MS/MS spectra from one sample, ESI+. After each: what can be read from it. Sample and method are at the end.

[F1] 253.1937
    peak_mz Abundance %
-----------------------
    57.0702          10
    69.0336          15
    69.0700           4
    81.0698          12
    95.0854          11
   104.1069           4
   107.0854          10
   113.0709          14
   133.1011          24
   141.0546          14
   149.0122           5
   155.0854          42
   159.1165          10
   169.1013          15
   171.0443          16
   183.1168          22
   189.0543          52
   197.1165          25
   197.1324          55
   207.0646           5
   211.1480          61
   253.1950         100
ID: Ion formula probably C19H25+. It comes off at 6.7 min.
Peak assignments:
57.0702: C4H9+ (loss of C15H16)
69.0700: C5H9+ (loss of C14H16)
81.0698: C6H9+ (loss of C13H16)
95.0854: C7H11+ (loss of C12H14)
107.0854: C8H11+ (loss of C11H14)
133.1011: C10H13+ (loss of C9H12)
155.0854: C12H11+ (loss of C7H14)
159.1165: C12H15+ (loss of C7H10)
169.1013: C13H13+ (loss of C6H12)
183.1168: C14H15+ (loss of C5H10)
197.1324: C15H17+ (loss of C4H8)
211.1480: C16H19+ (loss of C3H6)
253.1950: precursor

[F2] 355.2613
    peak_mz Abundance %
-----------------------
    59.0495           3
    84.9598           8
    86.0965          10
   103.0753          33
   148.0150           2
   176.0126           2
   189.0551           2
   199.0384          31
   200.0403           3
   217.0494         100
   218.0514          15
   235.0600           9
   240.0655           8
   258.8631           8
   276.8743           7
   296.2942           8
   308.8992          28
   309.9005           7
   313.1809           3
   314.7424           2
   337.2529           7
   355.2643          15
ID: Ion formula probably C24H35O2+. A better scan would help confirm this. Much of the strong signal is not assigned to this ion. It comes off at 6.7 min.

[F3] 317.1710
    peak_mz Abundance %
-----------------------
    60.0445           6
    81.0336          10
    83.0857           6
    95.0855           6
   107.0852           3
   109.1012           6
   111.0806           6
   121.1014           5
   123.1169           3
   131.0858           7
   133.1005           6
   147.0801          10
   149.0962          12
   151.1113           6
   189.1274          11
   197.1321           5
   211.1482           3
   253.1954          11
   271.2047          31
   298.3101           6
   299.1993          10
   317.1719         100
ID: Ion formula probably C17H26NaO4+. It comes off at 6.7 min.
Peak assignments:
81.0336: C5H5O+
83.0857: C6H11+
95.0855: C7H11+
107.0852: C8H11+
109.1012: C8H13+
111.0806: C7H11O+
121.1014: C9H13+ (loss of C8H13NaO4)
123.1169: C9H15+ (loss of C8H11NaO4)
131.0858: C10H11+ (loss of C7H15NaO4)
133.1005: C10H13+ (loss of C7H13NaO4)
147.0801: C10H11O+ (loss of C7H15NaO3)
149.0962: C10H13O+ (loss of C7H13NaO3)
151.1113: C10H15O+ (loss of C7H11NaO3)
189.1274: C13H17O+ (loss of C4H9NaO3)
197.1321: C15H17+ (loss of C2H9NaO4)
211.1482: C16H19+ (loss of CH7NaO4)
317.1719: precursor

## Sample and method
Species: Mandrillus sphinx
MS platform: Q Exactive
Preparation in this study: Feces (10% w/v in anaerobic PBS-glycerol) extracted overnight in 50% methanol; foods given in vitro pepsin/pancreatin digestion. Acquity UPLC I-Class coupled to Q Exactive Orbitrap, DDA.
Method: LC-MS/MS, Q Exactive, DDA
Material: feces
Extract: 50% methanol
Title: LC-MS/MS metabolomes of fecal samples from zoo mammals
Tags: Feces
Repository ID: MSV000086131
